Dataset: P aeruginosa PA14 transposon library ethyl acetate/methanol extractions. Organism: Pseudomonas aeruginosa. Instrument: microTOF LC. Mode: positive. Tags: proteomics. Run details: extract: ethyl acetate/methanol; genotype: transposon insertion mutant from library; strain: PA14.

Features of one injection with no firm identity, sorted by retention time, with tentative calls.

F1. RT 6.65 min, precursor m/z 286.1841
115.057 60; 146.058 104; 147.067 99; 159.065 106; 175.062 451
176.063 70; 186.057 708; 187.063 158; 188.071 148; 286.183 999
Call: Reads as calcium adduct ion (CaC15H29NNa+). (p = 0.79)

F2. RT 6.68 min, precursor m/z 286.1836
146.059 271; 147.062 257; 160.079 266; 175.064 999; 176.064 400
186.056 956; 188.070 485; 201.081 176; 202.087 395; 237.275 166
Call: Ion formula probably C18H24NO2+. (p = 0.56).
Annotated peaks: m/z 202.087 C12H12NO2+ (loss of C6H12); m/z 188.070 C11H10NO2+ (loss of C7H14); m/z 186.056 C11H8NO2+ (loss of C7H16); m/z 146.059 C9H8NO+ (loss of C9H16O)
Structure candidates for C18H23NO2 [M+H]+, most likely first: 0.22 1-hydroxy-2-(non-1-en-1-yl)quinolin-4-one, CCCCCCCC=Cc1cc(=O)c2ccccc2n1O; 0.78 other

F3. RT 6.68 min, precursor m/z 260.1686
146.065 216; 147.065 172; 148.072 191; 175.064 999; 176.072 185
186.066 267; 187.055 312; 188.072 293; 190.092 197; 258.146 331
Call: Reads as calcium adduct ion (CaC15H26N+). A better scan would help confirm this. (p = 0.59)

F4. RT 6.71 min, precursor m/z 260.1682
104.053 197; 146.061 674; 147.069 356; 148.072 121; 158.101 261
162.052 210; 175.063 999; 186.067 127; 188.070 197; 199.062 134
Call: Tentatively 2-heptyl-3-hydroxy-4(1H)-Quinolone, CCCCCCCc1nc2ccccc2c(O)c1O (C16H21NO2, [M+H]+). (p = 0.65).
Annotated peaks: m/z 188.070 C11H10NO2+ (loss of C5H12); m/z 146.061 C9H8NO+ (loss of C7H14O)
Structure candidates for C16H21NO2 [M+H]+, most likely first: 0.65 2-heptyl-3-hydroxy-4(1H)-Quinolone, CCCCCCCc1nc2ccccc2c(O)c1O; 0.35 other

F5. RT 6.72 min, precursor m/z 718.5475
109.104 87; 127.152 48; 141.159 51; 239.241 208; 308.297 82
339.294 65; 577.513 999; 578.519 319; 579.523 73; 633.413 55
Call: Ion formula probably C39H77NO8P+. A better scan would help confirm this. (p = 0.81).
Annotated peaks: m/z 308.297 C20H38NO+

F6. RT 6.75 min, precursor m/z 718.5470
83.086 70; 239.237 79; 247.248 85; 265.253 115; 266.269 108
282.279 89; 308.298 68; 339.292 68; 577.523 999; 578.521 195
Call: Ion formula probably C39H77NO8P+. A better scan would help confirm this. (p = 0.81).
Annotated peaks: m/z 577.523 C37H69O4+ (loss of C2H8NO4P); m/z 308.298 C20H38NO+; m/z 282.279 C18H36NO+; m/z 265.253 C18H33O+; m/z 239.237 C16H31O+; m/z 83.086 C6H11+

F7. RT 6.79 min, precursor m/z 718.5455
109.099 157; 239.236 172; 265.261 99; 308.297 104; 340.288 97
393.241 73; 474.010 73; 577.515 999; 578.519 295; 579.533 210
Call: Ion formula probably C39H77NO8P+. (p = 0.74).
Annotated peaks: m/z 577.515 C37H69O4+ (loss of C2H8NO4P); m/z 308.297 C20H38NO+; m/z 239.236 C16H31O+

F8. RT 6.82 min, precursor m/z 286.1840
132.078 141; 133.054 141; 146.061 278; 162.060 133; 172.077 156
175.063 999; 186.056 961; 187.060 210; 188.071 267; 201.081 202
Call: Ion formula probably C18H24NO2+. A better scan would help confirm this. (p = 0.80).
Annotated peaks: m/z 188.071 C11H10NO2+ (loss of C7H14); m/z 186.056 C11H8NO2+ (loss of C7H16); m/z 172.077 C11H10NO+ (loss of C7H14O); m/z 146.061 C9H8NO+ (loss of C9H16O)
